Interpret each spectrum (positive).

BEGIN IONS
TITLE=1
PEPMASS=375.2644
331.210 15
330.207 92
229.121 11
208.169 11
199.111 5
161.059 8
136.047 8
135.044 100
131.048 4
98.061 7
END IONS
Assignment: Likely formula C22H34N2O3 ([M+H]+, ion C22H35N2O3+). Likely class: Benzodioxoles. Estimated probability 0.77. Observed at 7.0 min.
Peak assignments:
  330.207 C20H28NO3+ loss of C2H7N
  229.121 C15H17O2+
  208.169 C13H22NO+
  199.111 C14H15O+
  161.059 C10H9O2+
  98.061 C5H8NO+

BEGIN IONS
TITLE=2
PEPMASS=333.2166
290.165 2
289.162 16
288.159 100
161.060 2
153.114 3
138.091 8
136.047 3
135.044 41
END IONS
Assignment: Ion formula probably C19H29N2O3+. Estimated probability 0.73. Observed at 6.0 min.
Peak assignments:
  288.159 C17H22NO3+ loss of C2H7N
  138.091 C8H12NO+

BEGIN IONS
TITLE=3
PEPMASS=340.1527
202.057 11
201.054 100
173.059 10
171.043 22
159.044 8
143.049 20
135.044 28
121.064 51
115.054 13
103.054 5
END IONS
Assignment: By mass alone: 121.064 C8H9O+, 115.054 C9H7+. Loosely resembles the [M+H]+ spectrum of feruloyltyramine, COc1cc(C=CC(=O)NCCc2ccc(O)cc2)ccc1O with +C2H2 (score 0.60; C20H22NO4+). Observed at 5.5 min.

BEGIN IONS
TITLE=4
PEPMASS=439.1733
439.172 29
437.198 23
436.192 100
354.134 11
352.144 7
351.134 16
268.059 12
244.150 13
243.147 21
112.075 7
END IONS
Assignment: Composition C23H28NaO7+; not identified further. This ion alone may not settle the call. Much of the strong signal is not assigned to this ion. Observed at 5.7 min.

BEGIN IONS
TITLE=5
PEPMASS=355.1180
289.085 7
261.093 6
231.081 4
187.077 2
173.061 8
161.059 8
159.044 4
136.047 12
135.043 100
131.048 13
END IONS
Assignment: Likely Hinokinin, O=C1OCC(Cc2ccc3c(c2)OCO3)C1Cc1ccc2c(c1)OCO2 (C20H18O6, [M+H]+). Likely class: Furanoid lignans. Estimated probability 0.78. Observed at 6.3 min.
Chance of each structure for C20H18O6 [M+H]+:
  78% Hinokinin, O=C1OCC(Cc2ccc3c(c2)OCO3)C1Cc1ccc2c(c1)OCO2
  22% something else
Peak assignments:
  289.085 C19H13O3+ loss of CH6O3
  161.059 C10H9O2+
  131.048 C9H7O+

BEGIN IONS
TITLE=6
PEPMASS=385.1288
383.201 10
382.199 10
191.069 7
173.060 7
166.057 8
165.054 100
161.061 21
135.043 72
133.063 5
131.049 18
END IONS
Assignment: Unassigned. Observed at 6.3 min.

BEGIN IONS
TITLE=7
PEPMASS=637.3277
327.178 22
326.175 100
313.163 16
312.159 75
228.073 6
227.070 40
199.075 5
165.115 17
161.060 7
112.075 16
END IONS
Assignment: By mass alone: 112.075 C6H10NO+. Candidate ion formulas, none certain: C39H45N2O6+, score 0.14. Observed at 6.6 min.

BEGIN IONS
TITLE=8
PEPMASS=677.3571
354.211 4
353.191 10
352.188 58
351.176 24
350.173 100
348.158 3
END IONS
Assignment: Tentatively Retrofractamide A, CC(C)CNC(=O)C=CC=CCCC=Cc1ccc2c(c1)OCO2 (C20H25NO3, [2M+Na]+). Likely class: Benzodioxoles. This ion alone may not settle the call. Estimated probability 0.63. Observed at 6.9 min.
Peak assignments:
  352.188 C20H27NNaO3+

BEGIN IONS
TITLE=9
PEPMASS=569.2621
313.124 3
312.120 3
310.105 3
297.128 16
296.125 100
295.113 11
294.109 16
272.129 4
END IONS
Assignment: Tentatively Piperamide-C5:1, O=C(C=CCCc1ccc2c(c1)OCO2)N1CCCC1 (C16H19NO3, [2M+Na]+). Likely class: Benzodioxoles. This ion alone may not settle the call. Estimated probability 0.66. Observed at 5.5 min.
Peak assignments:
  296.125 C16H19NNaO3+
  295.113 C13H20NaO6+
  294.109 C16H17NNaO3+

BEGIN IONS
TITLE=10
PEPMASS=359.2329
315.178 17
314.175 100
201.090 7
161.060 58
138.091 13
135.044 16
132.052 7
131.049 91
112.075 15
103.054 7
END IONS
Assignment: Precursor loses C2H7N to 314.175. Candidate ion formulas, none certain: C21H31N2O3+, score 0.63. The first would be C21H30N2O3 as [M+H]+. Assuming C21H31N2O3+: fragments: 314.175 C19H24NO3+, 201.090 C13H13O2+, 161.060 C10H9O2+, 138.091 C8H12NO+, 131.049 C9H7O+, 112.075 C6H10NO+, 103.054 C8H7+. Observed at 6.5 min.

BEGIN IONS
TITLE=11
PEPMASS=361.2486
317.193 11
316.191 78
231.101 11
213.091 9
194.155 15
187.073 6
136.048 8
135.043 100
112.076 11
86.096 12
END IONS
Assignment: Likely formula C21H32N2O3 ([M+H]+, ion C21H33N2O3+). Likely class: Benzodioxoles. Estimated probability 0.75. Observed at 6.7 min.
Peak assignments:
  316.191 C19H26NO3+ loss of C2H7N
  231.101 C14H15O3+
  112.076 C6H10NO+
  86.096 C5H12N+

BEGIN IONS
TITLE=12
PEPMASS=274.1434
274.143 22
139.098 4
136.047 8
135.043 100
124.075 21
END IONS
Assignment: Likely Piperamide-C5:1, O=C(C=CCCc1ccc2c(c1)OCO2)N1CCCC1 (C16H19NO3, [M+H]+). Likely class: Benzodioxoles. Estimated probability 0.71. Observed at 5.5 min.
Chance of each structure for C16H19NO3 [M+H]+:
  71% Piperamide-C5:1, O=C(C=CCCc1ccc2c(c1)OCO2)N1CCCC1
  29% something else
Peak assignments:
  274.143 C16H20NO3+ precursor
  124.075 C7H10NO+ (piece *C=CC(=O)N1CCCC1)

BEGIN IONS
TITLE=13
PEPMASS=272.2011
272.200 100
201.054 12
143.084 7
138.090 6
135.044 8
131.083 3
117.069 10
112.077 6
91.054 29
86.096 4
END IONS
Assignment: Ion formula probably C18H26NO+. The call may need more than this one scan. Observed at 6.9 min.

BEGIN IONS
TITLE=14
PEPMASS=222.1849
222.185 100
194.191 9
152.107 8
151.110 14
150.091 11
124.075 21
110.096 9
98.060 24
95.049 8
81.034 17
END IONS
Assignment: Probably FA 10:2 amide of pyrrolidine, C14H23NO, as [M+H]+. Estimated probability 0.82. Observed at 6.6 min.
Peak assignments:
  222.185 C14H24NO+ precursor
  152.107 C9H14NO+ loss of C5H10
  151.110 C10H15O+ loss of C4H9N
  150.091 C9H12NO+ loss of C5H12
  124.075 C7H10NO+ loss of C7H14
  110.096 C7H12N+
  98.060 C5H8NO+
  95.049 C6H7O+
  81.034 C5H5O+

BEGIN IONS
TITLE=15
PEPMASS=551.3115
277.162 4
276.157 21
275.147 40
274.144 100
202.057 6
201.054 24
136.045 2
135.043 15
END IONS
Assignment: Ion formula probably C32H43N2O6+. Estimated probability 0.51. Observed at 5.8 min.
Peak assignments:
  274.144 C16H20NO3+
  201.054 C12H9O3+

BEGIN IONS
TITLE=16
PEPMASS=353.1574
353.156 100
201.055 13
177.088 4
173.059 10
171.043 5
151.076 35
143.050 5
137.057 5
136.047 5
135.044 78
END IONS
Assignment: Ion formula probably C16H26NaO7+. This ion alone may not settle the call. Estimated probability 0.60. Observed at 5.7 min.
Peak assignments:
  353.156 C16H26NaO7+ precursor
  177.088 C9H14NaO2+
  173.059 C11H9O2+
  171.043 C11H7O2+
  151.076 C9H11O2+
  143.050 C10H7O+
  137.057 C6H10NaO2+

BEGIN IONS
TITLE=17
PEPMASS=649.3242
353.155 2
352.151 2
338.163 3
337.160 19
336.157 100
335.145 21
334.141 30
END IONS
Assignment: Ion formula probably C38H46N2NaO6+. Estimated probability 0.83. Observed at 6.5 min.
Peak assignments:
  336.157 C19H23NNaO3+
  335.145 C16H24NaO6+
  334.141 C19H21NNaO3+

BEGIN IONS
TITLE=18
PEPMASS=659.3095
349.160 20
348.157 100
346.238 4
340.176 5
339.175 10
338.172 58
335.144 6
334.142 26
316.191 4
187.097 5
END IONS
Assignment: Unassigned. Observed at 6.7 min.

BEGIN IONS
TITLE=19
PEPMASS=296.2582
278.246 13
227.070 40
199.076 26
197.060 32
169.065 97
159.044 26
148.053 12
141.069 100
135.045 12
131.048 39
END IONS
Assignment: Composition C18H34NO2+; not identified further. Observed at 6.4 min.

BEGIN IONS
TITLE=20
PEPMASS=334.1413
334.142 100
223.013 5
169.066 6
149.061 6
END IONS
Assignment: Composition C19H21NNaO3+; not identified further. This ion alone may not settle the call. Observed at 6.6 min.

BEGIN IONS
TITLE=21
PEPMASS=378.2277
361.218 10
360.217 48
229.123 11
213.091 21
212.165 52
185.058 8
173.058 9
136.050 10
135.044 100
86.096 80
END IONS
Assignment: Ion formula probably C21H32NO5+. This ion alone may not settle the call. Estimated probability 0.86. Observed at 5.4 min.
Peak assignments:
  360.217 C21H30NO4+ loss of H2O
  212.165 C12H22NO2+
  185.058 C12H9O2+
  173.058 C11H9O2+
  86.096 C5H12N+

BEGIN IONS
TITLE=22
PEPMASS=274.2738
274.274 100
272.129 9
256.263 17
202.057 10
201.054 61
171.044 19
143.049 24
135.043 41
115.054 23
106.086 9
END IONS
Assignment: Composition C16H36NO2+; not identified further. Observed at 5.8 min.

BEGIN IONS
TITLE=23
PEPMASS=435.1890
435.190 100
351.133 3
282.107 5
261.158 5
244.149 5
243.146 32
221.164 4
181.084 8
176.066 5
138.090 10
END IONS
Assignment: Likely formula C23H28N2O5 ([M+Na]+, ion C23H28N2NaO5+). This ion alone may not settle the call. Estimated probability 0.76. Observed at 5.8 min.
Peak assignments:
  435.190 C23H28N2NaO5+ precursor
  351.133 C20H19N2O4+ loss of C3H9NaO
  261.158 C15H21N2O2+
  243.146 C13H20N2NaO+
  221.164 C13H21N2O+
  138.090 C8H12NO+

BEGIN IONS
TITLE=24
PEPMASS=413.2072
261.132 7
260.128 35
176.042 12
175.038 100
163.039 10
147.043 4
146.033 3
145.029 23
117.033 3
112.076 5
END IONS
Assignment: Likely formula C23H28N2O5 ([M+H]+, ion C23H29N2O5+). Likely class: Benzodioxoles. Estimated probability 0.82. Observed at 5.8 min.
Peak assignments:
  260.128 C15H18NO3+
  175.038 C10H7O3+
  163.039 C9H7O3+
  145.029 C9H5O2+
  112.076 C6H10NO+

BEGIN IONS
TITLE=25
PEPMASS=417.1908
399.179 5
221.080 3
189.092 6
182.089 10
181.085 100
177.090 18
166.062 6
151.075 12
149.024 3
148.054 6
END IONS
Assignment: Tentatively COc1ccc(CC2COC(=O)C2Cc2cc(OC)c(OC)c(OC)c2)cc1OC (C23H28O7, [M+H]+). Likely class: Furanoid lignans. Estimated probability 0.53. Observed at 5.7 min.
Chance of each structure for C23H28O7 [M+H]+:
  53% COc1ccc(CC2COC(=O)C2Cc2cc(OC)c(OC)c(OC)c2)cc1OC
  47% something else
Peak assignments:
  399.179 C23H27O6+ loss of H2O
  181.085 C10H13O3+
  177.090 C11H13O2+
  151.075 C9H11O2+

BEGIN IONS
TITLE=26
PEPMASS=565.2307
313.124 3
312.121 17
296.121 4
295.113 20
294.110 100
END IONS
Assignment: Ion formula probably C32H34N2NaO6+. Estimated probability 0.88. Observed at 5.6 min.
Peak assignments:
  312.121 C16H19NNaO4+
  294.110 C16H17NNaO3+

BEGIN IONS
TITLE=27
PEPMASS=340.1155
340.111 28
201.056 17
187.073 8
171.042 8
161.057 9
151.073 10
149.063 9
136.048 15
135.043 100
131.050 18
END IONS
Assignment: Composition C17H19NNaO5+; not identified further. This ion alone may not settle the call. Observed at 5.6 min.

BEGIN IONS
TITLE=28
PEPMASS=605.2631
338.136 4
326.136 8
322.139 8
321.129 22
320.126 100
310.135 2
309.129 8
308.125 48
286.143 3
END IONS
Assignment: Likely formula C35H38N2O6 ([M+Na]+, ion C35H38N2NaO6+). This ion alone may not settle the call. Estimated probability 0.87. Observed at 6.1 min.
Peak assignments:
  326.136 C17H21NNaO4+
  320.126 C18H19NNaO3+
  308.125 C17H19NNaO3+

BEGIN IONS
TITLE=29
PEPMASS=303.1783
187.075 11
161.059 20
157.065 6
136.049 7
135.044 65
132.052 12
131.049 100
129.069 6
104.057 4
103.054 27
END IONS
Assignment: By mass alone: 129.069 C10H9+, 103.054 C8H7+. Observed at 6.3 min.

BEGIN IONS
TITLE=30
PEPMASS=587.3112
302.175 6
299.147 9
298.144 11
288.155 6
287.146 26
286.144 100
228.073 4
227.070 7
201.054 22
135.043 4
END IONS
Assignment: Ion formula probably C35H43N2O6+. Estimated probability 0.65. Observed at 6.2 min.
Peak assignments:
  302.175 C18H24NO3+
  299.147 C15H23O6+
  298.144 C18H20NO3+
  286.144 C17H20NO3+
  227.070 C14H11O3+
  201.054 C12H9O3+

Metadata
Source given for the study: food metagenome
Mass spectrometer: maXis
Study design: A broad survey of food and beverage samples (plant, animal, fungal, complex foods and drinks) profiled by untargeted LC-MS/MS after a standard ethanol extraction. The design is a reference catalogue of many food types rather than a controlled intervention.
Sample: material: Black_pepper_dried; extract: ethanol-water (19:1); method: C18 reverse phase UHPLC, ESI positive, Bruker maXis impact HD; food category: food_source_plant; setting: solid material, frozen
Data set: GFOP - Food - Beverage - Data set 1
Repository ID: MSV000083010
